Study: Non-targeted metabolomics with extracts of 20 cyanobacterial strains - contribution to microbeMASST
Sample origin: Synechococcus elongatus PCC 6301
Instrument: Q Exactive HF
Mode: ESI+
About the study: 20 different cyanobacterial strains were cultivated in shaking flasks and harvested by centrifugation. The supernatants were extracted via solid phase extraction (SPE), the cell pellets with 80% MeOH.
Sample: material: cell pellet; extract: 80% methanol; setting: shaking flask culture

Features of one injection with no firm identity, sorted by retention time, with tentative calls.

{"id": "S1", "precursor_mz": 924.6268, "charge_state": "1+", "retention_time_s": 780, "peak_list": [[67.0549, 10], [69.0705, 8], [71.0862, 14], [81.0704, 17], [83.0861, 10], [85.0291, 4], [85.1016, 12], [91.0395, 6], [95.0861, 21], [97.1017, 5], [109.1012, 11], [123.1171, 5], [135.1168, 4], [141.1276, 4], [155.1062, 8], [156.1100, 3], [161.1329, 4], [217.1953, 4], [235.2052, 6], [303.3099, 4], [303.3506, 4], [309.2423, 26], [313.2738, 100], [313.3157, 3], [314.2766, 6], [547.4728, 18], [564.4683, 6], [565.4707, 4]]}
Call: Low-mass fragments fit 123.1171 C9H15+, 109.1012 C8H13+, 95.0861 C7H11+, 91.0395 C3H7O3+, 85.1016 C6H13+, 83.0861 C6H11+, 81.0704 C6H9+, 71.0862 C5H11+, 69.0705 C5H9+, 67.0549 C5H7+.

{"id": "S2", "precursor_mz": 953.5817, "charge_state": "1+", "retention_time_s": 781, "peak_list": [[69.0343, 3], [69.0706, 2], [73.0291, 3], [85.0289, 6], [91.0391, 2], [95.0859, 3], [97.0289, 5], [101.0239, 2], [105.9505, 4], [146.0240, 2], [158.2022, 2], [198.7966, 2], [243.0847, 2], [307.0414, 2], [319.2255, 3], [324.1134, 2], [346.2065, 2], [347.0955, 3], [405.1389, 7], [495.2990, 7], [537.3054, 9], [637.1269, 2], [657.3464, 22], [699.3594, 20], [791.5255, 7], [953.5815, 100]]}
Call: Low-mass fragments fit 101.0239 C4H5O3+, 97.0289 C5H5O2+, 95.0859 C7H11+, 91.0391 C3H7O3+, 85.0289 C4H5O2+, 73.0291 C3H5O2+.

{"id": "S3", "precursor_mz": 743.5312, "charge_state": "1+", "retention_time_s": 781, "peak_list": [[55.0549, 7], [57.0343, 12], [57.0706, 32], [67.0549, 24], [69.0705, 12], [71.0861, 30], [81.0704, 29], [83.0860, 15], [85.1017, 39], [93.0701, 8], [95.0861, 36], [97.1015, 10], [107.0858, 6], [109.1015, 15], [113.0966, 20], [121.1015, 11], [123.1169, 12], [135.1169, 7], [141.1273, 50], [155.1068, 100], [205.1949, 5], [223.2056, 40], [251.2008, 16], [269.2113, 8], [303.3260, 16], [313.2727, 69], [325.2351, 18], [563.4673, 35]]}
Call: Low-mass fragments fit 155.1068 C9H15O2+, 135.1169 C10H15+, 123.1169 C9H15+, 121.1015 C9H13+, 113.0966 C7H13O+, 109.1015 C8H13+, 107.0858 C8H11+, 97.1015 C7H13+, 95.0861 C7H11+, 93.0701 C7H9+, 85.1017 C6H13+, 83.0860 C6H11+, 81.0704 C6H9+, 71.0861 C5H11+, 69.0705 C5H9+, 67.0549 C5H7+.

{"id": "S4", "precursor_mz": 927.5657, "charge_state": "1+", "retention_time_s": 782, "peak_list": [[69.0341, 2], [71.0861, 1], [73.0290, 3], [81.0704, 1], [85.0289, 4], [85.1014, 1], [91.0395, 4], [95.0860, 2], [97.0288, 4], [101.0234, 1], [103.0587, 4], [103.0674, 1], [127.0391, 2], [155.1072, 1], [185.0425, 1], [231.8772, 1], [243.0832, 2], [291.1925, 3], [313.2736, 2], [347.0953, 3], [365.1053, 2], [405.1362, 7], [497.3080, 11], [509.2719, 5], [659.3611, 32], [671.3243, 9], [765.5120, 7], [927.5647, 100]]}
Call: Low-mass fragments fit 127.0391 C6H7O3+, 97.0288 C5H5O2+, 95.0860 C7H11+, 91.0395 C3H7O3+, 85.0289 C4H5O2+, 73.0290 C3H5O2+, 69.0341 C4H5O+.

{"id": "S5", "precursor_mz": 617.5140, "charge_state": "1+", "retention_time_s": 783, "peak_list": [[55.0550, 30, "C4H7+"], [57.0706, 23, "C4H9+"], [67.0549, 70, "C5H7+"], [69.0705, 55, "C5H9+"], [79.0548, 26, "C6H7+"], [81.0705, 100, "C6H9+"], [83.0861, 44, "C6H11+"], [91.0548, 15, "C7H7+"], [93.0704, 50, "C7H9+"], [95.0860, 93, "C7H11+"], [97.1017, 31, "C7H13+"], [105.0702, 19, "C8H9+"], [107.0860, 41, "C8H11+"], [109.1016, 49, "C8H13+"], [119.0856, 26, "C9H11+"], [121.1015, 43, "C9H13+"], [123.1171, 28, "C9H15+"], [131.0856, 16, "C10H11+"], [133.1012, 22, "C10H13+"], [135.1170, 32, "C10H15+"], [145.1013, 20, "C11H13+"], [147.1169, 16, "C11H15+"], [149.1323, 18, "C11H17+"], [163.1479, 15, "C12H19+"], [216.8428, 17], [339.2904, 17, "C21H39O3+"], [599.5020, 17], [617.5162, 54, "precursor"]]}
Call: Ion formula probably C39H69O5+.

{"id": "S6", "precursor_mz": 563.4671, "charge_state": "1+", "retention_time_s": 784, "peak_list": [[55.0186, 36, "C3H3O+"], [55.0549, 38, "C4H7+"], [57.0342, 14, "C3H5O+"], [57.0706, 77, "C4H9+"], [67.0549, 54, "C5H7+"], [69.0705, 34, "C5H9+"], [71.0862, 57, "C5H11+"], [79.0548, 20, "C6H7+"], [81.0704, 81, "C6H9+"], [83.0861, 34, "C6H11+"], [85.1017, 49, "C6H13+"], [93.0704, 27, "C7H9+"], [95.0860, 80, "C7H11+"], [97.1016, 34, "C7H13+"], [107.0859, 24, "C8H11+"], [109.1015, 46, "C8H13+"], [113.0964, 21, "C7H13O+"], [121.1013, 33, "C9H13+"], [123.1171, 29, "C9H15+"], [125.0963, 100, "C8H13O+"], [135.1169, 27, "C10H15+"], [141.1275, 52, "C9H17O+"], [155.1067, 85, "C9H15O2+"], [205.1952, 15, "C15H25+"], [223.2056, 41, "C15H27O+"], [233.1902, 13, "C16H25O+"], [251.2006, 38, "C16H27O2+"], [563.4669, 23, "precursor"]]}
Call: Ion formula probably C35H63O5+.

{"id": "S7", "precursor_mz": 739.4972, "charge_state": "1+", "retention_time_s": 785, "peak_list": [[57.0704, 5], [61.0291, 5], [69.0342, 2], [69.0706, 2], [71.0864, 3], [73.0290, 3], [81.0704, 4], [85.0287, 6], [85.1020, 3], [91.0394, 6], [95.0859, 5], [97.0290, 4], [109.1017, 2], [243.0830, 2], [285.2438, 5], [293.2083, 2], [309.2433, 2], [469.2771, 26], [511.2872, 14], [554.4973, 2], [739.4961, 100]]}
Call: Low-mass fragments fit 109.1017 C8H13+, 97.0290 C5H5O2+, 95.0859 C7H11+, 91.0394 C3H7O3+, 85.0287 C4H5O2+, 81.0704 C6H9+, 73.0290 C3H5O2+, 69.0706 C5H9+, 69.0342 C4H5O+, 57.0704 C4H9+.

{"id": "S8", "precursor_mz": 581.4778, "charge_state": "1+", "retention_time_s": 785, "peak_list": [[55.0185, 20, "C3H3O+"], [55.0550, 23, "C4H7+"], [57.0343, 17, "C3H5O+"], [57.0706, 66, "C4H9+"], [67.0549, 33, "C5H7+"], [69.0706, 28, "C5H9+"], [71.0862, 48, "C5H11+"], [81.0705, 58, "C6H9+"], [83.0862, 24, "C6H11+"], [85.1018, 46, "C6H13+"], [93.0704, 17, "C7H9+"], [95.0861, 60, "C7H11+"], [97.1019, 23, "C7H13+"], [107.0858, 19, "C8H11+"], [109.1016, 37, "C8H13+"], [113.0965, 20, "C7H13O+"], [121.1014, 26, "C9H13+"], [123.1171, 23, "C9H15+"], [125.0963, 66, "C8H13O+"], [135.1168, 19, "C10H15+"], [141.1275, 42, "C9H17O+"], [155.1069, 77, "C9H15O2+"], [205.1957, 12, "C15H25+"], [223.2059, 32, "C15H27O+"], [251.2008, 36, "C16H27O2+"], [313.2736, 100], [325.2377, 17, "C19H33O4+"], [563.4691, 25, "C35H63O5+ (H2O lost)"]]}
Call: Ion formula probably C35H65O6+. Likely class: Glycerolipids. Estimated probability 0.89.
